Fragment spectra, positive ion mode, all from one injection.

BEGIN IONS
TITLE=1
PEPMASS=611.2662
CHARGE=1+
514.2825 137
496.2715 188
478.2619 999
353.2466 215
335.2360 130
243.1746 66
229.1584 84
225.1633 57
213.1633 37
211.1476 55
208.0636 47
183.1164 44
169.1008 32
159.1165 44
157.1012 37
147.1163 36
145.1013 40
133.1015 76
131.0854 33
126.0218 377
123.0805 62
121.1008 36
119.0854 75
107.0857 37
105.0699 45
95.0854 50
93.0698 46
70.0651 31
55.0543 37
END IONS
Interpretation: Likely formula C26H43NO10S2 ([M+NH4]+, ion C26H47N2O10S2+). Class: Steroids and steroid derivatives. (p = 0.94). Retention time: 4.7 min.
Structure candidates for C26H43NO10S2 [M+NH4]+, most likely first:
- CC(CCC(=O)NCCS(=O)(=O)O)C1CCC2C3C(OS(=O)(=O)O)CC4CC(=O)CCC4(C)C3CC(O)C12C (in silico), p=9%
- Taurocholenate sulfate, CC(C=CC(=O)NCCS(=O)(=O)O)C1CCC2C3C(O)CC4CC(OS(=O)(=O)O)CCC4(C)C3CC(O)C12C, p=8%
- CC(CCC(=O)NCCS(=O)(=O)O)C1CCC2C3C(O)CC4CC(=O)CCC4(C)C3CC(OS(=O)(=O)O)C12C (in silico), p=5%
- something else, p=78%
Assigned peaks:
- 93.0698: C7H9+
- 95.0854: C7H11+
- 105.0699: C8H9+
- 119.0854: C9H11+
- 123.0805: C8H11O+
- 126.0218: C2H8NO3S+
- 133.1015: C10H13+
- 159.1165: C12H15+
- 183.1164: C14H15+
- 208.0636: C7H14NO4S+
- 211.1476: C16H19+
- 225.1633: C17H21+
- 229.1584: C16H21O+
- 243.1746: C17H23O+
- 514.2825: C26H44NO7S+ (H3NO3S lost)

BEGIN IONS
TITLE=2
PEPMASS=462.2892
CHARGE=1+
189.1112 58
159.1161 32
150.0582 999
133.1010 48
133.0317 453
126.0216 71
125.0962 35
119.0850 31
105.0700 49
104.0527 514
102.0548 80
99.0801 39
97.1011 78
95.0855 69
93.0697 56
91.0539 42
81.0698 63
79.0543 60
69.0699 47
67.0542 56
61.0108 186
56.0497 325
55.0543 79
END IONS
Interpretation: Best ion formula, uncertain: C23H44NO6S+. (p = 0.72). Retention time: 4.7 min.
Assigned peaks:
- 55.0543: C4H7+
- 56.0497: C3H6N+
- 61.0108: C2H5S+
- 67.0542: C5H7+
- 69.0699: C5H9+
- 79.0543: C6H7+
- 81.0698: C6H9+
- 91.0539: C7H7+
- 93.0697: C7H9+
- 95.0855: C7H11+
- 97.1011: C7H13+
- 102.0548: C4H8NO2+
- 104.0527: C4H10NS+
- 105.0700: C8H9+
- 126.0216: C2H8NO3S+
- 133.0317: C5H9O2S+
- 133.1010: C10H13+
- 150.0582: C5H12NO2S+
- 189.1112: C9H17O4+

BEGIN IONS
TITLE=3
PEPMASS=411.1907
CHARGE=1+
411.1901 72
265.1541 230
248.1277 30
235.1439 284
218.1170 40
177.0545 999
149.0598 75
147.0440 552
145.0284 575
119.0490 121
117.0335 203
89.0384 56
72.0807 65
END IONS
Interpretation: [M+H]+ of C23H26N2O5, probably COc1cc(C=CC(=O)NCCCCNC(=O)C=Cc2ccc(O)cc2)ccc1O. (p = 0.73). Retention time: 4.7 min.
Structure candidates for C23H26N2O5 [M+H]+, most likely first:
- COc1cc(C=CC(=O)NCCCCNC(=O)C=Cc2ccc(O)cc2)ccc1O, p=73%
- Coumaroyl feruloylputrescine, COc1cc(C=CC(=O)N(CCCCN)C(=O)C=Cc2ccc(O)cc2)ccc1O, p=4%
- something else, p=23%
Assigned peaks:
- 72.0807: C4H10N+
- 89.0384: C7H5+
- 117.0335: C8H5O+
- 119.0490: C8H7O+ (*C=Cc1ccc(O)cc1)
- 145.0284: C9H5O2+
- 147.0440: C9H7O2+ coumaroyl acylium
- 149.0598: C9H9O2+
- 177.0545: C10H9O3+ feruloyl acylium
- 235.1439: C13H19N2O2+ (*NCCCCNC(=O)C=Cc1ccc(O)cc1)
- 265.1541: C14H21N2O3+
- 411.1901: C23H27N2O5+ (precursor)

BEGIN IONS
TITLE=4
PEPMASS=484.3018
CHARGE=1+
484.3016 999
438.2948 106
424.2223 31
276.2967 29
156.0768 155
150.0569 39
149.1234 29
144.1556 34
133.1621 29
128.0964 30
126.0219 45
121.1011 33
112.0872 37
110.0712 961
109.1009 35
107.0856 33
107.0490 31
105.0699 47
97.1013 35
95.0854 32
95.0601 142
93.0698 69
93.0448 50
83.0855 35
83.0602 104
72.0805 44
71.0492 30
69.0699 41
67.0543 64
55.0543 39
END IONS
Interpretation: Likely formula C24H41N3O7 ([M+H]+, ion C24H42N3O7+). This scan alone may not settle the call. (p = 0.76). Retention time: 4.7 min.
Assigned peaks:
- 55.0543: C4H7+
- 67.0543: C5H7+
- 69.0699: C5H9+
- 72.0805: C4H10N+
- 83.0602: C4H7N2+
- 93.0448: C5H5N2+
- 93.0698: C7H9+
- 95.0601: C5H7N2+
- 105.0699: C8H9+
- 110.0712: C5H8N3+
- 156.0768: C6H10N3O2+
- 438.2948: C23H40N3O5+ (CH2O2 lost)
- 484.3016: C24H42N3O7+ (precursor)

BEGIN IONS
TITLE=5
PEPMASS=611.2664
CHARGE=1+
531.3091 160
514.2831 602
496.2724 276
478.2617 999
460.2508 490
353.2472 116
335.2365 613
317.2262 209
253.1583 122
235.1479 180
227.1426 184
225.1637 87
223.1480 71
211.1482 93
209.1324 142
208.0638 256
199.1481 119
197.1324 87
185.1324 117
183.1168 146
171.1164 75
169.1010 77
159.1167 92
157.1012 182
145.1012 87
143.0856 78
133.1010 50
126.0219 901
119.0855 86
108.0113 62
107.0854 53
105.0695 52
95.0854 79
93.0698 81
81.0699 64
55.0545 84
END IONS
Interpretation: Likely formula C26H43NO10S2 ([M+NH4]+, ion C26H47N2O10S2+). (p = 0.85). Retention time: 4.7 min.
Structure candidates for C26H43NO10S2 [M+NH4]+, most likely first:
- CC(CCC(=O)NCCS(=O)(=O)O)C1CCC2C3C(=O)CC4CC(OS(=O)(=O)O)CCC4(C)C3CC(O)C12C (in silico), p=6%
- CC(CCC(=O)NCCS(=O)(=O)O)C1CCC2C3C(OS(=O)(=O)O)CC4CC(=O)CCC4(C)C3CC(O)C12C (in silico), p=4%
- something else, p=90%
Assigned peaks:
- 55.0545: C4H7+
- 81.0699: C6H9+
- 93.0698: C7H9+
- 95.0854: C7H11+
- 105.0695: C8H9+
- 107.0854: C8H11+
- 108.0113: C2H6NO2S+
- 119.0855: C9H11+
- 126.0219: C2H8NO3S+
- 133.1010: C10H13+
- 143.0856: C11H11+
- 145.1012: C11H13+
- 157.1012: C12H13+
- 159.1167: C12H15+
- 169.1010: C13H13+
- 171.1164: C13H15+
- 183.1168: C14H15+
- 185.1324: C14H17+
- 197.1324: C15H17+
- 199.1481: C15H19+
- 208.0638: C7H14NO4S+
- 211.1482: C16H19+
- 225.1637: C17H21+
- 227.1426: C16H19O+
- 514.2831: C26H44NO7S+ (H3NO3S lost)
- 531.3091: C26H47N2O7S+ (SO3 lost)

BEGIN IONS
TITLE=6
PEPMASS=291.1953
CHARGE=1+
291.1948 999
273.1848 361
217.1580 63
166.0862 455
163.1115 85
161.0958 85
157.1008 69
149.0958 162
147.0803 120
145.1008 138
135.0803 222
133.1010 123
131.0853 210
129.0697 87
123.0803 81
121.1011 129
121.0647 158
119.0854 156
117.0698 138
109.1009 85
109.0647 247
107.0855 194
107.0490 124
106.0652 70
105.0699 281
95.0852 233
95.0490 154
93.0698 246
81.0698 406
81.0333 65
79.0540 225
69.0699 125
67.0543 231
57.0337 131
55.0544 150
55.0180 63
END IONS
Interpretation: Ion formula C18H27O3+; adduct and structure open. (p = 1.00). Retention time: 4.7 min.
Assigned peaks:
- 55.0180: C3H3O+
- 55.0544: C4H7+
- 57.0337: C3H5O+
- 67.0543: C5H7+
- 69.0699: C5H9+
- 79.0540: C6H7+
- 81.0333: C5H5O+
- 81.0698: C6H9+
- 93.0698: C7H9+
- 95.0490: C6H7O+
- 95.0852: C7H11+
- 105.0699: C8H9+
- 107.0490: C7H7O+
- 107.0855: C8H11+
- 109.0647: C7H9O+
- 109.1009: C8H13+
- 117.0698: C9H9+
- 119.0854: C9H11+
- 121.0647: C8H9O+
- 121.1011: C9H13+
- 123.0803: C8H11O+
- 129.0697: C10H9+
- 131.0853: C10H11+
- 133.1010: C10H13+
- 135.0803: C9H11O+
- 145.1008: C11H13+
- 147.0803: C10H11O+
- 149.0958: C10H13O+
- 157.1008: C12H13+
- 161.0958: C11H13O+
- 163.1115: C11H15O+
- 217.1580: C15H21O+ (C3H6O2 lost)
- 273.1848: C18H25O2+ (H2O lost)
- 291.1948: C18H27O3+ (precursor)

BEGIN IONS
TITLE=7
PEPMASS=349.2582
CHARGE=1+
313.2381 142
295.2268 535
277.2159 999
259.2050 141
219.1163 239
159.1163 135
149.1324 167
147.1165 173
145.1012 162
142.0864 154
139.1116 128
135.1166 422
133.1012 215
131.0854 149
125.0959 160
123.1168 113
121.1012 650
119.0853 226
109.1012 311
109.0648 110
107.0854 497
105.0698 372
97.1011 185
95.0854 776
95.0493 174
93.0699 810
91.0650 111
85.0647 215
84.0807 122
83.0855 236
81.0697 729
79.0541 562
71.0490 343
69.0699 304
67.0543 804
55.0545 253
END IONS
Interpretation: Precursor loses 2 H2O to 313.2381, 3 H2O to 295.2268. Fragments with one fitting formula: 149.1324 C11H17+, 147.1165 C11H15+, 145.1012 C11H13+, 142.0864 C7H12NO2+, 139.1116 C9H15O+, 135.1166 C10H15+, 133.1012 C10H13+, 131.0854 C10H11+, 125.0959 C8H13O+, 123.1168 C9H15+, 121.1012 C9H13+, 119.0853 C9H11+, 109.1012 C8H13+, 109.0648 C7H9O+, 107.0854 C8H11+, 105.0698 C8H9+, 97.1011 C7H13+, 95.0854 C7H11+, 95.0493 C6H7O+, 93.0699 C7H9+, 85.0647 C5H9O+, 84.0807 C5H10N+, 83.0855 C6H11+, 81.0697 C6H9+, 79.0541 C6H7+, 71.0490 C4H7O+, 69.0699 C5H9+, 67.0543 C5H7+, 55.0545 C4H7+. No formula scored well. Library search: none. Retention time: 4.7 min.

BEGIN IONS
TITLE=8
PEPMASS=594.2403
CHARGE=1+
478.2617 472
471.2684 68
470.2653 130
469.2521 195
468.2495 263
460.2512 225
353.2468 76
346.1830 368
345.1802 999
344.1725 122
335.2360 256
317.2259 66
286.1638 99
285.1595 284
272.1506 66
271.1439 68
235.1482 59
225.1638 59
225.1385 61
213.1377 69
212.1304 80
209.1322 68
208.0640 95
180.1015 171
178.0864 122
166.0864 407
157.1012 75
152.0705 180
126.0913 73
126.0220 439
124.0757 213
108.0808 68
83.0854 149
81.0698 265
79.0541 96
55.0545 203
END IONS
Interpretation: Best ion formula, uncertain: C26H44NO10S2+. (p = 0.53). Retention time: 4.7 min.
Assigned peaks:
- 55.0545: C4H7+
- 79.0541: C6H7+
- 81.0698: C6H9+
- 83.0854: C6H11+
- 108.0808: C7H10N+
- 124.0757: C7H10NO+
- 126.0220: C2H8NO3S+
- 126.0913: C7H12NO+
- 152.0705: C8H10NO2+
- 157.1012: C12H13+
- 166.0864: C9H12NO2+
- 178.0864: C10H12NO2+
- 180.1015: C10H14NO2+
- 208.0640: C7H14NO4S+
- 209.1322: C16H17+
- 225.1638: C17H21+
- 235.1482: C18H19+
- 272.1506: C14H26NS2+
- 317.2259: C24H29+
- 335.2360: C24H31O+
- 344.1725: C13H30NO7S+
- 353.2468: C24H33O2+

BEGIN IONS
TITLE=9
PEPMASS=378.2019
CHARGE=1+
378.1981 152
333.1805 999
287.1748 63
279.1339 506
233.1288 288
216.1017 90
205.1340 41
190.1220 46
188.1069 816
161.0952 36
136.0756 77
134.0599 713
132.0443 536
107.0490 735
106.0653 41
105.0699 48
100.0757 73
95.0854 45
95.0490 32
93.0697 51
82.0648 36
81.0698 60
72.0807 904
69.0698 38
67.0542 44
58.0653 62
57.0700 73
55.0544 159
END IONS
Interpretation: Best ion formula, uncertain: C19H28N3O5+. This scan alone may not settle the call. (p = 0.68). Retention time: 4.8 min.
Assigned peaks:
- 55.0544: C4H7+
- 57.0700: C4H9+
- 58.0653: C3H8N+
- 67.0542: C5H7+
- 72.0807: C4H10N+
- 81.0698: C6H9+
- 93.0697: C7H9+
- 95.0854: C7H11+
- 100.0757: C5H10NO+
- 105.0699: C8H9+
- 106.0653: C7H8N+
- 107.0490: C7H7O+
- 132.0443: C8H6NO+
- 134.0599: C8H8NO+
- 136.0756: C8H10NO+
- 188.1069: C12H14NO+
- 190.1220: C12H16NO+
- 205.1340: C12H17N2O+
- 216.1017: C13H14NO2+
- 233.1288: C13H17N2O2+
- 279.1339: C14H19N2O4+ (C5H9NO lost)
- 287.1748: C17H23N2O2+ (C2H5NO3 lost)
- 333.1805: C18H25N2O4+ (CH3NO lost)
- 378.1981: C19H28N3O5+ (precursor)

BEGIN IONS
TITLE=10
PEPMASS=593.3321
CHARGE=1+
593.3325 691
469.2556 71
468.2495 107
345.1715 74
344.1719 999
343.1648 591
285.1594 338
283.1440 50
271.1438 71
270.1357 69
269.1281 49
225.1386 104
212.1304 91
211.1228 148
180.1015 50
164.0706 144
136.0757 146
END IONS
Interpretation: Likely formula C33H44N4O6 ([M+H]+, ion C33H45N4O6+). Class: Tetrapyrroles and derivatives. (p = 0.74). Retention time: 4.8 min.
Structure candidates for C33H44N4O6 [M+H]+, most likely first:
- CCC1=C(C)C(CC2=NC(=Cc3[nH]c(CC4NC(=O)C(C)C4CC)c(C)c3CCC(=O)O)C(CCC(=O)O)=C2C)NC1=O (in silico), p=17%
- something else, p=83%
Assigned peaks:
- 136.0757: C8H10NO+
- 164.0706: C9H10NO2+
- 180.1015: C10H14NO2+
- 211.1228: C14H15N2+
- 225.1386: C15H17N2+
- 269.1281: C16H17N2O2+
- 271.1438: C16H19N2O2+
- 283.1440: C17H19N2O2+
- 285.1594: C17H21N2O2+
- 343.1648: C19H23N2O4+
- 344.1719: C19H24N2O4+•
- 468.2495: C26H34N3O5+
- 593.3325: C33H45N4O6+ (precursor)

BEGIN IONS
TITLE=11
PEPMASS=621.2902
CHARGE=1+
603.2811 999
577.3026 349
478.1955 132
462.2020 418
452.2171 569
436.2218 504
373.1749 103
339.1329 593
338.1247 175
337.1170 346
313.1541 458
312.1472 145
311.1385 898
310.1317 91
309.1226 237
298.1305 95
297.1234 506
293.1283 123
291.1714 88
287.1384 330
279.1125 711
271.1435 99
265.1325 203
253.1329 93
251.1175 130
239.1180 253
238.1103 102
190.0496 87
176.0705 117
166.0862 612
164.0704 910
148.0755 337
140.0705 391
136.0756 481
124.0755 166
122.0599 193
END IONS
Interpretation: Likely formula C33H40N4O8 ([M+H]+, ion C33H41N4O8+). (p = 0.71). Retention time: 4.9 min.
Assigned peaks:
- 122.0599: C7H8NO+
- 124.0755: C7H10NO+
- 136.0756: C8H10NO+
- 140.0705: C7H10NO2+
- 148.0755: C9H10NO+
- 164.0704: C9H10NO2+
- 166.0862: C9H12NO2+
- 176.0705: C10H10NO2+
- 190.0496: C10H8NO3+
- 238.1103: C15H14N2O+•
- 239.1180: C15H15N2O+
- 251.1175: C16H15N2O+
- 253.1329: C16H17N2O+
- 265.1325: C17H17N2O+
- 271.1435: C16H19N2O2+
- 279.1125: C17H15N2O2+
- 287.1384: C16H19N2O3+
- 293.1283: C18H17N2O2+
- 297.1234: C17H17N2O3+
- 309.1226: C18H17N2O3+
- 311.1385: C18H19N2O3+
- 312.1472: C18H20N2O3+•
- 313.1541: C18H21N2O3+
- 337.1170: C19H17N2O4+
- 338.1247: C19H18N2O4+•
- 339.1329: C19H19N2O4+
- 373.1749: C20H25N2O5+
- 436.2218: C25H30N3O4+
- 452.2171: C25H30N3O5+
- 462.2020: C26H28N3O5+
- 478.1955: C26H28N3O6+
- 577.3026: C32H41N4O6+ (CO2 lost)
- 603.2811: C33H39N4O7+ (H2O lost)

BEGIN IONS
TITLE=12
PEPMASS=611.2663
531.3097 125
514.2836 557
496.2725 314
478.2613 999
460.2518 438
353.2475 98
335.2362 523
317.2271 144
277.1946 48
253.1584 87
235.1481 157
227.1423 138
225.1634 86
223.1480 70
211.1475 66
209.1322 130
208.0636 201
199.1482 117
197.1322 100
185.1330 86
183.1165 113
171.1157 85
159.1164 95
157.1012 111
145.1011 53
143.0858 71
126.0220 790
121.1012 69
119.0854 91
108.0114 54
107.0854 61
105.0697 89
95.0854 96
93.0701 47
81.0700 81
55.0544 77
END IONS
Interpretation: Likely formula C26H43NO10S2 ([M+NH4]+, ion C26H47N2O10S2+). (p = 0.85). Retention time: 4.9 min.
Structure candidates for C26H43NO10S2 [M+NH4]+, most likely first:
- CC(CCC(=O)NCCS(=O)(=O)O)C1CCC2C3C(=O)CC4CC(OS(=O)(=O)O)CCC4(C)C3CC(O)C12C (in silico), p=6%
- CC(CCC(=O)NCCS(=O)(=O)O)C1CCC2C3C(OS(=O)(=O)O)CC4CC(=O)CCC4(C)C3CC(O)C12C (in silico), p=4%
- something else, p=90%
Assigned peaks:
- 55.0544: C4H7+
- 81.0700: C6H9+
- 93.0701: C7H9+
- 95.0854: C7H11+
- 105.0697: C8H9+
- 107.0854: C8H11+
- 108.0114: C2H6NO2S+
- 119.0854: C9H11+
- 121.1012: C9H13+
- 126.0220: C2H8NO3S+
- 143.0858: C11H11+
- 145.1011: C11H13+
- 157.1012: C12H13+
- 159.1164: C12H15+
- 183.1165: C14H15+
- 185.1330: C14H17+
- 197.1322: C15H17+
- 199.1482: C15H19+
- 208.0636: C7H14NO4S+
- 211.1475: C16H19+
- 225.1634: C17H21+
- 227.1423: C16H19O+
- 317.2271: C24H29+
- 514.2836: C26H44NO7S+ (H3NO3S lost)
- 531.3097: C26H47N2O7S+ (SO3 lost)

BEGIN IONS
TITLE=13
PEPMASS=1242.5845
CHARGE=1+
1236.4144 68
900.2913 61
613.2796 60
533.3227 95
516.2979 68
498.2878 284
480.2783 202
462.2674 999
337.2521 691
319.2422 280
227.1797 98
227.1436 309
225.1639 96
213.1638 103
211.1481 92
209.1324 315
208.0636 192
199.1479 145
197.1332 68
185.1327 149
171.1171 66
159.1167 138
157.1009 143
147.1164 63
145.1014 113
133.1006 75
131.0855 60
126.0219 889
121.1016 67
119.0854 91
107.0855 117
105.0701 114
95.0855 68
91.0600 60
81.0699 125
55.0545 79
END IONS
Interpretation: Fragments with one fitting formula: 171.1171 C13H15+, 159.1167 C12H15+, 157.1009 C12H13+, 147.1164 C11H15+, 145.1014 C11H13+, 133.1006 C10H13+, 131.0855 C10H11+, 121.1016 C9H13+, 119.0854 C9H11+, 107.0855 C8H11+, 105.0701 C8H9+, 95.0855 C7H11+, 81.0699 C6H9+, 55.0545 C4H7+. No formula scored well. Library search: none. Retention time: 4.9 min.

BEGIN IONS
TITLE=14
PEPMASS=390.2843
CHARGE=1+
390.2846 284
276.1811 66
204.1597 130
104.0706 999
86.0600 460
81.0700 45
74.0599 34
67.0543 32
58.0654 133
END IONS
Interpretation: Best ion formula, uncertain: C20H40NO6+. This scan alone may not settle the call. (p = 0.72). Retention time: 4.9 min.
Assigned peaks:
- 58.0654: C3H8N+
- 81.0700: C6H9+
- 86.0600: C4H8NO+
- 104.0706: C4H10NO2+
- 204.1597: C10H22NO3+
- 276.1811: C13H26NO5+
- 390.2846: C20H40NO6+ (precursor)

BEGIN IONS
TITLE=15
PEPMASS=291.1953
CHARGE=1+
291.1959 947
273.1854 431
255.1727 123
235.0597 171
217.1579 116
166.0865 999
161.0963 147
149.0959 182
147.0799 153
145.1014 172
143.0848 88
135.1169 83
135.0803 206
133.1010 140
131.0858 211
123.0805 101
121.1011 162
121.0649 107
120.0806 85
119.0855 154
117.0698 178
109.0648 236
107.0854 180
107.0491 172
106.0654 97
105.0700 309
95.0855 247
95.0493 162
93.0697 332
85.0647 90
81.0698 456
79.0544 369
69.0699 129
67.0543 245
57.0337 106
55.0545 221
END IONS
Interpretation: Ion formula C18H27O3+; adduct and structure open. (p = 1.00). Retention time: 4.9 min.
Assigned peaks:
- 55.0545: C4H7+
- 57.0337: C3H5O+
- 67.0543: C5H7+
- 69.0699: C5H9+
- 79.0544: C6H7+
- 81.0698: C6H9+
- 85.0647: C5H9O+
- 93.0697: C7H9+
- 95.0493: C6H7O+
- 95.0855: C7H11+
- 105.0700: C8H9+
- 107.0491: C7H7O+
- 107.0854: C8H11+
- 109.0648: C7H9O+
- 117.0698: C9H9+
- 119.0855: C9H11+
- 121.0649: C8H9O+
- 121.1011: C9H13+
- 123.0805: C8H11O+
- 131.0858: C10H11+
- 133.1010: C10H13+
- 135.0803: C9H11O+
- 135.1169: C10H15+
- 143.0848: C11H11+
- 145.1014: C11H13+
- 147.0799: C10H11O+
- 149.0959: C10H13O+
- 161.0963: C11H13O+
- 217.1579: C15H21O+ (C3H6O2 lost)
- 273.1854: C18H25O2+ (H2O lost)
- 291.1959: C18H27O3+ (precursor)

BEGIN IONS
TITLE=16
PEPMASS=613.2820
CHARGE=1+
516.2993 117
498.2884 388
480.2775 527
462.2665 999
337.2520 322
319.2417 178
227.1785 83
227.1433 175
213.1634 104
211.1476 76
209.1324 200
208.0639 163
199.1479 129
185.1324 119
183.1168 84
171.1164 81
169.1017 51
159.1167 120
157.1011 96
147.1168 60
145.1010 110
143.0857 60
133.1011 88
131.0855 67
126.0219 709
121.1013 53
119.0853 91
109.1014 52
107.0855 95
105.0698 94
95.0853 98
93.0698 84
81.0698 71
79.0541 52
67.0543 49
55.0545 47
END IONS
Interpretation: Ion formula C26H49N2O10S2+; adduct and structure open. Class: Steroids and steroid derivatives. (p = 0.97). Retention time: 4.9 min.
Assigned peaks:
- 55.0545: C4H7+
- 67.0543: C5H7+
- 79.0541: C6H7+
- 81.0698: C6H9+
- 93.0698: C7H9+
- 95.0853: C7H11+
- 105.0698: C8H9+
- 107.0855: C8H11+
- 109.1014: C8H13+
- 119.0853: C9H11+
- 121.1013: C9H13+
- 126.0219: C2H8NO3S+
- 131.0855: C10H11+
- 133.1011: C10H13+
- 143.0857: C11H11+
- 145.1010: C11H13+
- 147.1168: C11H15+
- 157.1011: C12H13+
- 159.1167: C12H15+
- 169.1017: C13H13+
- 171.1164: C13H15+
- 183.1168: C14H15+
- 185.1324: C14H17+
- 199.1479: C15H19+
- 208.0639: C7H14NO4S+
- 211.1476: C16H19+
- 213.1634: C16H21+
- 227.1433: C16H19O+
- 227.1785: C17H23+
- 516.2993: C26H46NO7S+ (H3NO3S lost)

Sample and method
Species: Mus musculus
Acquired on: Q Exactive
Preparation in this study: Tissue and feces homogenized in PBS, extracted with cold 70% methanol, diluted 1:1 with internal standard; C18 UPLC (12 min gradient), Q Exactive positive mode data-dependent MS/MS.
Extract: 70% methanol
Genotype: heterozygous Baat knockout
Material: feces
Dataset: BAAT knockout mouse metabolome
